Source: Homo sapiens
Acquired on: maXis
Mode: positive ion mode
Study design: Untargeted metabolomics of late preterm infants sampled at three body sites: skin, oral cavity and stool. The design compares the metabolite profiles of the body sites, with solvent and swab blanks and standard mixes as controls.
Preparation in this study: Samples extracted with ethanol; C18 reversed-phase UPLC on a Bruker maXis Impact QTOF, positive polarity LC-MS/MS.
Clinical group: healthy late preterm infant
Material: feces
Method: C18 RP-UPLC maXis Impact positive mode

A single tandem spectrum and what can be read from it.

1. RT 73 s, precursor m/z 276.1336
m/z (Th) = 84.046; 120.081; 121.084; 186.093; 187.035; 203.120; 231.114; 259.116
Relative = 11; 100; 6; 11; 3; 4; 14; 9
ion = C4H6NO+ (loss of C10H12N2O2); C8H10N+ (loss of C6H8N2O3); -; C12H12NO+ (loss of C2H6N2O2); -; C12H15N2O+ (loss of C2H3NO2); C13H15N2O2+ (loss of CH3NO); -
Assignment: Ion formula probably C14H18N3O3+. Likely class: Carboxylic acids and derivatives. This scan alone may not settle the call. Confidence 0.90.
Chance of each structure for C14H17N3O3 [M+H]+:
  Cyclo(S-Phe-S-Gln), NC(=O)CCC1NC(=O)C(Cc2ccccc2)NC1=O 0.30
  other 0.70
